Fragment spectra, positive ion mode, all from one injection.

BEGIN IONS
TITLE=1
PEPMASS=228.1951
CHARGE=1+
106.0747 11
107.0848 100 C8H11+
118.0748 16
166.0775 16
172.1149 25
173.1369 5
184.1092 8
END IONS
Ion formula probably C13H26NO2+. Estimated probability 0.79. Retention 615 s.

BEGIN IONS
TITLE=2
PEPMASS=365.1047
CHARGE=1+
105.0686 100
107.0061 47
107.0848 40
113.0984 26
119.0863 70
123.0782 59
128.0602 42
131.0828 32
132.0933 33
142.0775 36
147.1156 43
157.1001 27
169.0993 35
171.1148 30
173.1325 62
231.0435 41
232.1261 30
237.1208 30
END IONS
Low-mass fragments fit 173.1325 C13H17+, 119.0863 C9H11+. Retention 620 s.

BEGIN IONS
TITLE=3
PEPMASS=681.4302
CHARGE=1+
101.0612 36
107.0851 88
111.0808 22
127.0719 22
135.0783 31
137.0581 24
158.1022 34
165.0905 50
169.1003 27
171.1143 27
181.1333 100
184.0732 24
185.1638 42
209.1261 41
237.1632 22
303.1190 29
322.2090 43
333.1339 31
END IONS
Low-mass fragments fit 107.0851 C8H11+. Retention 635 s.

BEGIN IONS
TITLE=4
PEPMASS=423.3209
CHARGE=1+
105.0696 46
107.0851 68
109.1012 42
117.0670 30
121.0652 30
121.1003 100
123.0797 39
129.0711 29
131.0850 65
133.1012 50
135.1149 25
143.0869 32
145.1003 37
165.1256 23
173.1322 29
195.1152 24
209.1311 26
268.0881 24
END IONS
Ranked ion formulas (unconfirmed): C24H43N2O4+ (score 0.56, explains 82%). If right, neutral C24H42N2O4, [M+H]+. Under C24H43N2O4+: fragments: 209.1311 C16H17+, 195.1152 C15H15+, 173.1322 C13H17+, 165.1256 C11H17O+, 145.1003 C11H13+, 135.1149 C10H15+, 131.0850 C10H11+, 123.0797 C8H11O+, 121.0652 C8H9O+, 109.1012 C8H13+, 107.0851 C8H11+, 105.0696 C8H9+. Retention 640 s.

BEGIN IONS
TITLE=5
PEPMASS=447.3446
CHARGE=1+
105.0696 93 C8H9+
107.0853 69 C8H11+
109.0646 86 C7H9O+
109.1011 52 C8H13+
119.0839 42
121.0651 80 C8H9O+
121.1007 100
123.0790 53
125.0576 50 C5H10NaO2+
133.1009 60
135.0816 35
135.1158 42 C10H15+
136.0616 60
139.1096 43 C7H16NaO+
147.1159 41 C11H15+
149.0941 88 C8H14NaO+
177.1254 63
183.1161 39 C14H15+
END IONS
Likely formula C26H48O4 ([M+Na]+, ion C26H48NaO4+). Another ion of the same compound would help confirm this. Estimated probability 0.79. Retention 617 s.

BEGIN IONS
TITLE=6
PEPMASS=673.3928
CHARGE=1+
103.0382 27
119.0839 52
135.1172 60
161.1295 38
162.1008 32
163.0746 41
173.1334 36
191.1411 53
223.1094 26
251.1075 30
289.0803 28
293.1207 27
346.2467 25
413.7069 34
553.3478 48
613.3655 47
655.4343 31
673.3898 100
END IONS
Low-mass fragments fit 135.1172 C10H15+, 103.0382 C4H7O3+. Ranked ion formulas (unconfirmed): C36H58NaO10+ (score 0.10, explains 82%). Retention 628 s.

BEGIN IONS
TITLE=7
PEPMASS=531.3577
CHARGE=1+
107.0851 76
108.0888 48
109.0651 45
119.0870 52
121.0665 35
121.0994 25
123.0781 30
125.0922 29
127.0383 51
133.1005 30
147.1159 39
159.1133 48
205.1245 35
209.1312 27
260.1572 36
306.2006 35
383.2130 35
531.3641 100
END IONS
Low-mass fragments fit 107.0851 C8H11+. Retention 622 s.

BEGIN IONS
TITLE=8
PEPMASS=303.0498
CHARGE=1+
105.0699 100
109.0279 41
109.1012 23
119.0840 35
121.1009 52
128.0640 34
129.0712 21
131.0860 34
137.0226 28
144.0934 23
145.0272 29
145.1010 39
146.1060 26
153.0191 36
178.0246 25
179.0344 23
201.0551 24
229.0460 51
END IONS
Low-mass fragments fit 105.0699 C8H9+. Retention 639 s.

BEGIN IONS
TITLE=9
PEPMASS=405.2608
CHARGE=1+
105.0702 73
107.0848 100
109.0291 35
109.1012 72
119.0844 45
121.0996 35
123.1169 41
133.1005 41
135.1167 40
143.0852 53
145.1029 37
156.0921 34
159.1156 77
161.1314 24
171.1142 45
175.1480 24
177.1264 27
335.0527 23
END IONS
Low-mass fragments fit 143.0852 C11H11+, 135.1167 C10H15+, 123.1169 C9H15+, 109.1012 C8H13+, 109.0291 C6H5O2+, 105.0702 C8H9+. Ranked ion formulas (unconfirmed): C24H37O5+ (score 0.18, explains 86%); C22H38NaO5+ (score 0.16, explains 92%). Retention 641 s.

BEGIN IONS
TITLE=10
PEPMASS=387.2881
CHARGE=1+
105.0697 100 C8H9+
109.0639 24 C7H9O+
109.1014 24 C8H13+
119.0843 27 C9H11+
121.1001 38
125.0960 19 C8H13O+
133.1010 18
135.1180 18
145.1016 25 C11H13+
147.1157 15 C11H15+
155.0833 17
159.1169 17 C12H15+
161.1297 16
169.1026 26
173.0977 18
177.1263 15 C12H17O+
187.1118 16 C13H15O+
237.0515 15
END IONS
Ion formula probably C25H39O3+. Estimated probability 0.78. Retention 638 s.

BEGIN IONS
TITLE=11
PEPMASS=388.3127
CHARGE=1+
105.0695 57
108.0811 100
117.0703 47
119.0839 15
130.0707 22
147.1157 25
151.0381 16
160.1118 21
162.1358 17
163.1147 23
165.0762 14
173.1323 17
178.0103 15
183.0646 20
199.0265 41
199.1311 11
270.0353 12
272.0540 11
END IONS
Low-mass fragments fit 173.1323 C13H17+, 160.1118 C11H14N+, 117.0703 C9H9+, 108.0811 C7H10N+, 105.0695 C8H9+. Retention 633 s.

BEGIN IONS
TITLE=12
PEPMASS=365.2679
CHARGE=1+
105.0696 40 C8H9+
107.0845 100 C8H11+
109.1012 44 C8H13+
117.0703 27 C9H9+
119.0839 26 C9H11+
120.0857 22
131.0860 29 C10H11+
133.1021 37
135.1183 20
137.1310 40 C10H17+
151.0746 28 C9H11O2+
159.0782 31
165.0901 26 C10H13O2+
167.0904 31
193.1230 52 C12H17O2+
203.0547 34
283.0966 26
306.0857 18
END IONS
Ion formula probably C22H37O4+. Estimated probability 0.83. Retention 613 s.

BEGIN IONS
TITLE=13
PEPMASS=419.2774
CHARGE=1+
103.0547 25 C8H7+
105.0692 100 C8H9+
108.0428 59
109.0995 36 C8H13+
111.0802 22 C7H11O+
119.0839 71 C9H11+
121.0651 34 C8H9O+
123.0440 20 C7H7O2+
127.0330 21
131.0865 49
133.1021 23
137.0581 18 C8H9O2+
141.0531 22 C7H9O3+
145.0997 23 C11H13+
173.1319 34 C13H17+
179.0619 17
181.1007 26 C14H13+
185.1332 19 C14H17+
END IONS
Ion formula probably C25H39O5+. A better scan would help confirm this. Estimated probability 0.84. Retention 610 s.

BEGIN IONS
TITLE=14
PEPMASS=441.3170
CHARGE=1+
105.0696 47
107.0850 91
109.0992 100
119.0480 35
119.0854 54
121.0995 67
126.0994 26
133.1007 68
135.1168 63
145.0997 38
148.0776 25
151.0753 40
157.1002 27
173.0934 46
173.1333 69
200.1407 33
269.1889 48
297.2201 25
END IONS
Low-mass fragments fit 135.1168 C10H15+, 119.0854 C9H11+, 107.0850 C8H11+, 105.0696 C8H9+. Retention 624 s.

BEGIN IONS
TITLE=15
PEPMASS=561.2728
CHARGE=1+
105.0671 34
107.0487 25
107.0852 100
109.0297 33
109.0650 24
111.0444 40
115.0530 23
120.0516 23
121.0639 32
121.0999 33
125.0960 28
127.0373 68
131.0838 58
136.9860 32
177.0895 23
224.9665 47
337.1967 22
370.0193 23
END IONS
Low-mass fragments fit 107.0852 C8H11+. Retention 635 s.

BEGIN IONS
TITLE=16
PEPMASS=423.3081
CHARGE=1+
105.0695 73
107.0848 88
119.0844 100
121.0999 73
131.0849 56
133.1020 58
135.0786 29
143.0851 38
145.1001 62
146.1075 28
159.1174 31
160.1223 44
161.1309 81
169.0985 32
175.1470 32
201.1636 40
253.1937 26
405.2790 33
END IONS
Low-mass fragments fit 159.1174 C12H15+, 143.0851 C11H11+, 131.0849 C10H11+, 105.0695 C8H9+. Ranked ion formulas (unconfirmed): C23H44NaO5+ (score 0.13, explains 88%). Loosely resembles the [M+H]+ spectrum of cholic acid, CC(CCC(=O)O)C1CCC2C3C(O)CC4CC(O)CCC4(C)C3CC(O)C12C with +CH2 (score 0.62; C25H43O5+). Retention 639 s.

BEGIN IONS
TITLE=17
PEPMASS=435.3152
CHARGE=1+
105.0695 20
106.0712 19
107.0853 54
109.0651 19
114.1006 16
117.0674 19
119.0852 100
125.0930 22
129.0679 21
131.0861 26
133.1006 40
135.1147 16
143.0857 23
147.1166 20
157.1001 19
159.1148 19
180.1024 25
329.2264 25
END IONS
Low-mass fragments fit 147.1166 C11H15+, 143.0857 C11H11+, 131.0861 C10H11+, 119.0852 C9H11+, 107.0853 C8H11+, 105.0695 C8H9+. Retention 637 s.

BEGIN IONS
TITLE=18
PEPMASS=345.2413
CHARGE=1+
105.0695 100 C8H9+
107.0851 77 C8H11+
108.0745 27
111.0416 36
111.0799 29 C7H11O+
119.0876 27
121.0998 51
129.0692 26 C10H9+
131.0860 37 C10H11+
137.0958 17 C9H13O+
144.0914 19
149.0973 34
156.0927 24
159.0779 18
169.1020 36 C13H13+
188.1375 19
192.0908 29
212.1553 16
END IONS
Ion formula probably C22H33O3+. Estimated probability 0.85. Retention 615 s.
Possible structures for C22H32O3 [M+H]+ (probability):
- Metenolone acetate, CC(=O)OC1CCC2C3CCC4CC(=O)C=C(C)C4(C)C3CCC12C 0.23
- none of these 0.77

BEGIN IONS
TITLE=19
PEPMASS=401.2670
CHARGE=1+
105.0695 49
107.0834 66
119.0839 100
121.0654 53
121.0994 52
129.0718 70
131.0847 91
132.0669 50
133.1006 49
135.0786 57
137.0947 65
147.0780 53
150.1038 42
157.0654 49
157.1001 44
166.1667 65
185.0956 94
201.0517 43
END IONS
Ion formula probably C25H37O4+. Retention 632 s.

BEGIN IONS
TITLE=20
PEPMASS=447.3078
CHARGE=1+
105.0710 46
107.0848 96 C8H11+
109.0651 46 C7H9O+
119.0848 100 C9H11+
133.1008 91
135.1158 50 C10H15+
145.1014 44 C11H13+
147.1160 67 C11H15+
149.0945 51 C10H13O+
151.0753 47 C9H11O2+
151.1051 37
157.1001 40 C12H13+
161.1339 34
184.1232 39
191.1458 35
209.1306 58 C16H17+
213.1282 44 C15H17O+
271.0589 35
END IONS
Ion formula probably C27H43O5+. Another ion of the same compound would help confirm this. Estimated probability 0.55. Retention 612 s.

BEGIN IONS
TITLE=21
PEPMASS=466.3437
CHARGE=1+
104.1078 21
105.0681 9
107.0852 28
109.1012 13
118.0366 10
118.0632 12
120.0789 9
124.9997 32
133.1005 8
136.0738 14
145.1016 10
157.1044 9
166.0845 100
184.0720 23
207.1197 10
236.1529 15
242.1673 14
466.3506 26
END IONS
Low-mass fragments fit 145.1016 C11H13+, 109.1012 C8H13+, 107.0852 C8H11+, 104.1078 C5H14NO+. Commonly read as 104.1078 (choline), though other structures fit. Retention 618 s.

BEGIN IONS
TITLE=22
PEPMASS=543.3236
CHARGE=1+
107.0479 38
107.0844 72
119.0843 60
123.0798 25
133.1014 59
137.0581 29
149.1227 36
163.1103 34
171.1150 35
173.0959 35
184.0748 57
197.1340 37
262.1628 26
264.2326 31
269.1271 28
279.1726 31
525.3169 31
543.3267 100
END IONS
Ranked ion formulas (unconfirmed): C27H47N2O9+ (score 0.13, explains 86%). Retention 632 s.

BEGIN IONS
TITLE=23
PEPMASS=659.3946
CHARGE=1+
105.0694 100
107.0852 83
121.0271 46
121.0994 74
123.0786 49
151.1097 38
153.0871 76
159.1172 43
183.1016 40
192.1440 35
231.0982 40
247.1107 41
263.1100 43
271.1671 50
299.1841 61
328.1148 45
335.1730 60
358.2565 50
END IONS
Low-mass fragments fit 159.1172 C12H15+, 107.0852 C8H11+, 105.0694 C8H9+. Retention 633 s.

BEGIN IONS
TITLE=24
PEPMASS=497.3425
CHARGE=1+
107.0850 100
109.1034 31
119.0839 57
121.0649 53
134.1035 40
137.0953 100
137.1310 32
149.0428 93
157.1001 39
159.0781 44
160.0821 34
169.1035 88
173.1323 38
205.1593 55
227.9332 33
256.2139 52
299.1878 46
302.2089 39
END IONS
Low-mass fragments fit 173.1323 C13H17+, 107.0850 C8H11+. Retention 631 s.

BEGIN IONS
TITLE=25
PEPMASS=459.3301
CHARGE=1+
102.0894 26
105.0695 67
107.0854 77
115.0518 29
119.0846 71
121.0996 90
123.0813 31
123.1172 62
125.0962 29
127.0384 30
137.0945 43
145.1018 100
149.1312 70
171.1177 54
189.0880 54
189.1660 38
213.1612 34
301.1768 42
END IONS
Low-mass fragments fit 145.1018 C11H13+, 123.1172 C9H15+, 123.0813 C8H11O+, 107.0854 C8H11+, 105.0695 C8H9+. Retention 628 s.

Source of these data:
Sample origin: Oldenlandia diffusa
Mass spectrometer: 6545 Q-TOF LC/MS
Preparation in this study: 50% ethanol extract; LC-Q-TOF (Agilent 6545), positive ion mode, data-dependent acquisition.
Material: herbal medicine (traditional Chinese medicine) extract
Extract: 50% ethanol
Project: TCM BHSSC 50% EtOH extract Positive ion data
